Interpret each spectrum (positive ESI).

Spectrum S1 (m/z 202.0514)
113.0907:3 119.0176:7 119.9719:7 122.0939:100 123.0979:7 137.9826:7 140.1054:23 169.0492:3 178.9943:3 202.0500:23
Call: Tentatively Cyclamate, O=S(=O)(O)NC1CCCCC1 (C6H13NO3S, [M+Na]+). Likely class: Organic sulfuric acids and derivatives. This scan alone may not settle the call. (p = 0.59). Elutes at 0.8 min.
Assigned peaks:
  122.0939 C6H13NNa+ (loss of SO3)
  202.0500 precursor
Structure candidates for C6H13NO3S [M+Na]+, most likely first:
  Cyclamate, O=S(=O)(O)NC1CCCCC1 0.59
  not listed 0.41

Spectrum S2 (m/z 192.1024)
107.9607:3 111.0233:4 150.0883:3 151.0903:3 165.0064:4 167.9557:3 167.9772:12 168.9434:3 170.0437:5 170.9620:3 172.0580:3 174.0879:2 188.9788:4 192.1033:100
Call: Ion formula probably C11H14NO2+. Elutes at 2.1 min.

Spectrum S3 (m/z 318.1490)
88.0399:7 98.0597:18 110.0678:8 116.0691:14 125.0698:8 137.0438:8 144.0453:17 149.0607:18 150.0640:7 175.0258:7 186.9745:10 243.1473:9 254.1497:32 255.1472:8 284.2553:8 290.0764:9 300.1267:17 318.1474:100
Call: Fragments with one fitting formula: 88.0399 C3H6NO2+. Elutes at 1.1 min.

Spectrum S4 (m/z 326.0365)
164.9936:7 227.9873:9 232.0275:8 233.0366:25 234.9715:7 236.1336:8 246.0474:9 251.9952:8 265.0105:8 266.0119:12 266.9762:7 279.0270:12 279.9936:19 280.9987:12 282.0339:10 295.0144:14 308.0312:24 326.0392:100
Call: Ion formula probably C11H12N5O3S2+. This scan alone may not settle the call. Elutes at 1.6 min.

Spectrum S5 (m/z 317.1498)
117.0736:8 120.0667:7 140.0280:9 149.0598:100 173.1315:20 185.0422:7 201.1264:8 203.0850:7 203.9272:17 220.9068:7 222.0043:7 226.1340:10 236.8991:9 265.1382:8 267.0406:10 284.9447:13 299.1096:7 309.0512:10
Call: Ion C17H21N2O4+, likely [M+H]+ of C17H20N2O4; structure open. (p = 0.80). Elutes at 1.8 min.
Assigned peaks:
  120.0667 C4H10NO3+ (loss of C13H11NO)
  149.0598 C9H9O2+ (loss of C8H12N2O2)
  173.1315 C13H17+ (loss of C4H4N2O4)
  201.1264 C14H17O+ (loss of C3H4N2O3)
  203.0850 C16H11+ (loss of CH10N2O4)

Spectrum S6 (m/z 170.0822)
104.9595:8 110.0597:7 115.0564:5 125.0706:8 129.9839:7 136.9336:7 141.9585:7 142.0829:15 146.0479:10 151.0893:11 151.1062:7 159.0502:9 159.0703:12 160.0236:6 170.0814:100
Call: Ion formula probably C8H12NO3+. This scan alone may not settle the call. Elutes at 0.6 min.

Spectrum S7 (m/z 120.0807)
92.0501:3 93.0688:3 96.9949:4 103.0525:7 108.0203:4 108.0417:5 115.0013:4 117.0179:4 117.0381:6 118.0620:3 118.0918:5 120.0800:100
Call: Ion formula probably C8H10N+. Elutes at 0.6 min.

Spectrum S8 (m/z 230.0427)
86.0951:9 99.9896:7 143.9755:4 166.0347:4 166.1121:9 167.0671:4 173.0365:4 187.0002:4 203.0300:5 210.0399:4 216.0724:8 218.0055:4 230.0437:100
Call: Ion formula probably C10H9NNaO4+. Another ion of the same compound would help confirm this. Elutes at 1.6 min.

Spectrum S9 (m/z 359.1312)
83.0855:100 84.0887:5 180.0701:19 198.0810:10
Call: Tentatively Cyclamate, O=S(=O)(O)NC1CCCCC1 (C6H13NO3S, [2M+H]+). Another ion of the same compound would help confirm this. (p = 0.50). Elutes at 0.8 min.
Assigned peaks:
  83.0855 C6H11+
  180.0701 C6H14NO3S+ (loss of C6H13NO3S)
  198.0810 C6H16NO4S+ (loss of C6H11NO2S)

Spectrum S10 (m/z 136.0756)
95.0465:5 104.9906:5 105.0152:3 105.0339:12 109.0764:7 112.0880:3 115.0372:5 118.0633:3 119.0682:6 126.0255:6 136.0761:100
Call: Composition C8H10NO+; not identified further. Elutes at 1.7 min.

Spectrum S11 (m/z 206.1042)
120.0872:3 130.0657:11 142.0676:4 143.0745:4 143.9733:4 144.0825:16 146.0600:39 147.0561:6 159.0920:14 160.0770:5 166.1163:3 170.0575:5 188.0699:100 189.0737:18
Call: Fragments with one fitting formula: 130.0657 C9H8N+. Elutes at 0.9 min.

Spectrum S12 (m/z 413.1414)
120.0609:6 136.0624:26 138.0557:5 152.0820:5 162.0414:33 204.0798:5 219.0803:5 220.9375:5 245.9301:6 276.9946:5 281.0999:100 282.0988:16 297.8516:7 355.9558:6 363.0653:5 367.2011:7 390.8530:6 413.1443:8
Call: Tentatively N6-Threonylcarbamoyladenosine, CC(O)C(NC(=O)Nc1ncnc2c1ncn2C1OC(CO)C(O)C1O)C(=O)O (C15H20N6O8, [M+H]+). Likely class: Purine nucleosides. (p = 0.52). Elutes at 1.9 min.
Assigned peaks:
  136.0624 C5H6N5+
  138.0557 C7H8NO2+
  152.0820 C7H10N3O+
  162.0414 C6H4N5O+
  281.0999 C10H13N6O4+ (loss of C5H8O4)
  413.1443 precursor
Structure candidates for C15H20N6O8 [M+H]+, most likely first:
  N6-Threonylcarbamoyladenosine, CC(O)C(NC(=O)Nc1ncnc2c1ncn2C1OC(CO)C(O)C1O)C(=O)O 0.52
  CC(O)C(NC(=O)Nc1ncnc2c1ncn2C1(CO)OCC(O)C1O)C(=O)O 0.07
  CC(O)C(NC(=O)Nc1ncnc2c1ncn2C1(O)COC(CO)C1O)C(=O)O 0.04
  not listed 0.37

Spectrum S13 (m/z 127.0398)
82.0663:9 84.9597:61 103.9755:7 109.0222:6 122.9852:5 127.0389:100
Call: Ion formula probably C6H7O3+. This scan alone may not settle the call. Elutes at 1.8 min.

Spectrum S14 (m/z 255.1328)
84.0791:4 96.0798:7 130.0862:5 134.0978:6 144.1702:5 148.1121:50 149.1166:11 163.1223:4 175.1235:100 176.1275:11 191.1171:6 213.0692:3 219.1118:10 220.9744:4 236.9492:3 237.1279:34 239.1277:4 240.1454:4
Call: Tentatively pyrraline, NC(CCCCn1c(C=O)ccc1CO)C(=O)O (C12H18N2O4, [M+H]+). Likely class: Carboxylic acids and derivatives. (p = 0.64). Elutes at 0.8 min.
Assigned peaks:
  96.0798 C6H10N+ (loss of C6H9NO4)
  130.0862 C6H12NO2+ (loss of C6H7NO2)
  134.0978 C9H12N+ (loss of C3H7NO4)
  148.1121 C10H14N+ (loss of C2H5NO4)
  175.1235 C11H15N2+ (loss of CH4O4)
  191.1171 C11H15N2O+ (loss of CH2O2 + H2O)
  219.1118 C12H15N2O2+ (loss of 2 H2O)
Structure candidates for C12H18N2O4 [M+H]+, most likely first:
  pyrraline, NC(CCCCn1c(C=O)ccc1CO)C(=O)O 0.64
  NCCCCC(C(=O)O)n1c(C=O)ccc1CO (in silico) 0.03
  not listed 0.33

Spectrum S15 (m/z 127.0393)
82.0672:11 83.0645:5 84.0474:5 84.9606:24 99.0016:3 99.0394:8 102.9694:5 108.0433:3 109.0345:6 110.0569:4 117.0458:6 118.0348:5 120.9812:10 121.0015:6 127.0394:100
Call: Ion formula probably C6H7O3+. This scan alone may not settle the call. Elutes at 0.7 min.

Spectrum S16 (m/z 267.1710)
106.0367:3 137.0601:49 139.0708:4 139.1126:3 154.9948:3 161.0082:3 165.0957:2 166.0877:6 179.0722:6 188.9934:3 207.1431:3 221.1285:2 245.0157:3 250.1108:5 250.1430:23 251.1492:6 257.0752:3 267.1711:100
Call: Ion formula probably C14H23N2O3+. Likely class: Phenols. (p = 0.90). Elutes at 1.0 min.
Assigned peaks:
  137.0601 C8H9O2+ (loss of C6H14N2O)
  139.1126 C9H15O+ (loss of C5H8N2O2)
  166.0877 C9H12NO2+ (loss of C5H11NO)
  221.1285 C12H17N2O2+ (loss of C2H6O)
  250.1430 C14H20NO3+ (loss of NH3)
  267.1711 precursor
Structure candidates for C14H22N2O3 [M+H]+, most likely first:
  COc1cc(CCC(=O)NCCCCN)ccc1O 0.14
  not listed 0.86

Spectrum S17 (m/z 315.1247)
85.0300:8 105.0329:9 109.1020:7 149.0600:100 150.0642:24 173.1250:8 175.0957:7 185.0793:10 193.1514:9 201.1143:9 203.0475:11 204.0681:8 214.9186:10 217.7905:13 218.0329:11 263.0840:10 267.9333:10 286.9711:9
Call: [M+H]+ of C18H18O5, probably Diethylene glycol dibenzoate, O=C(OCCOCCOC(=O)c1ccccc1)c1ccccc1. This scan alone may not settle the call. (p = 0.80). Elutes at 1.9 min.
Assigned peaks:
  105.0329 C7H5O+ benzoyl
  109.1020 C8H13+
  149.0600 C9H9O2+ (piece *CCOC(=O)c1ccccc1)
Structure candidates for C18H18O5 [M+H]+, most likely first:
  Diethylene glycol dibenzoate, O=C(OCCOCCOC(=O)c1ccccc1)c1ccccc1 0.80
  not listed 0.20

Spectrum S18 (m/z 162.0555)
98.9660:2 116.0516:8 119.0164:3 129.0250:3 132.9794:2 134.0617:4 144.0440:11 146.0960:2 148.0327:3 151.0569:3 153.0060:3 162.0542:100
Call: Composition C9H8NO2+; not identified further. Possibly formed in the source. Elutes at 1.6 min.

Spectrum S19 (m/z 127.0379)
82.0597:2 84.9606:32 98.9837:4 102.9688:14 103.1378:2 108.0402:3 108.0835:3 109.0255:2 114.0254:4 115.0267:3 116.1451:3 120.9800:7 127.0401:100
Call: Reads as inorganic or metal-containing ion. (p = 0.80). Elutes at 0.7 min.

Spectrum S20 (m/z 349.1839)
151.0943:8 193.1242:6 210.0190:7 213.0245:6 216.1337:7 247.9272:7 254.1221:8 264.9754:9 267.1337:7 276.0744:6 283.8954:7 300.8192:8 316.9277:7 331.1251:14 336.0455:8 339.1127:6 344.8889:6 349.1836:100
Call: Composition C14H30NaO8+; not identified further. Another ion of the same compound would help confirm this. Elutes at 2.1 min.

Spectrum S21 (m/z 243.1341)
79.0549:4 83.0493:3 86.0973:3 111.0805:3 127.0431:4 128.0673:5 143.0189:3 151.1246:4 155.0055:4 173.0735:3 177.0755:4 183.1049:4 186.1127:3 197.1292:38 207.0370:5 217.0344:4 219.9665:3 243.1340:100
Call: Ion C11H19N2O4+, likely [M+H]+ of C11H18N2O4; structure open. (p = 0.73). Elutes at 0.6 min.
Assigned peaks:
  79.0549 C6H7+ (loss of C5H12N2O4)
  83.0493 C5H7O+ (loss of C6H12N2O3)
  86.0973 C5H12N+ (loss of C6H7NO4)
  111.0805 C7H11O+ (loss of C4H8N2O3)
  186.1127 C9H16NO3+ (loss of C2H3NO)
  197.1292 C10H17N2O2+ (loss of CH2O2)
  243.1340 precursor

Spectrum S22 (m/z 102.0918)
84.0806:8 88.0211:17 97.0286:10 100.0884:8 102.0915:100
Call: Composition C5H12NO+; not identified further. Elutes at 0.7 min.

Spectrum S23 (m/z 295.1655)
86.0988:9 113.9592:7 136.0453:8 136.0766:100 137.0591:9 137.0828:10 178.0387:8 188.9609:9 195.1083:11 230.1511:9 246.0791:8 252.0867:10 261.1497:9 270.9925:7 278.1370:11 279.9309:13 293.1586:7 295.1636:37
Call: Tentatively H-Tyr-Ile-OH, CCC(C)C(NC(=O)C(N)Cc1ccc(O)cc1)C(=O)O or a related isomer (C15H22N2O4, [M+H]+). Likely class: Carboxylic acids and derivatives. (p = 0.58). Elutes at 1.9 min.
Assigned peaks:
  136.0766 C8H10NO+ (loss of C7H13NO3)
  137.0591 C8H9O2+ (loss of C7H14N2O2)
  278.1370 C15H20NO4+ (loss of NH3)
  295.1636 precursor

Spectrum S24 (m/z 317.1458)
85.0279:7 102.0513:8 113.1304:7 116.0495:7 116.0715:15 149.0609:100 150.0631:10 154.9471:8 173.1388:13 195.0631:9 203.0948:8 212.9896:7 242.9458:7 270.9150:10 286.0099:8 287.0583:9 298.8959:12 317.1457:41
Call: Tentatively H-Tyr-Ile-OH, CCC(C)C(NC(=O)C(N)Cc1ccc(O)cc1)C(=O)O or a related isomer (C15H22N2O4, [M+Na]+). Likely class: Carboxylic acids and derivatives. Another ion of the same compound would help confirm this. (p = 0.50). Elutes at 1.8 min.
Assigned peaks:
  85.0279 C4H5O2+
  116.0495 C8H6N+
  116.0715 C5H10NO2+
  149.0609 C9H9O2+ (loss of C6H13N2NaO2)
  195.0631 C8H12NaO4+ (loss of C7H10N2)
  317.1457 precursor

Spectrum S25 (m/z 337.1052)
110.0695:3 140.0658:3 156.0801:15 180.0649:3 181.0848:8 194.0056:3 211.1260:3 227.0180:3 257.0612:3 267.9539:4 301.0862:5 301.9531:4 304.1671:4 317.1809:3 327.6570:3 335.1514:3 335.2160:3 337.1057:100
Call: Ion formula probably C18H18NaO5+. Another ion of the same compound would help confirm this. Elutes at 0.6 min.

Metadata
Organism or sample type: Homo sapiens
MS platform: impact
Extract: ethanol-water (9:1)
Clinical group: healthy
Material: feces
Method: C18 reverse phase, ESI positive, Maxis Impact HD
Time: day 12
Data set: Malawi Legume Study
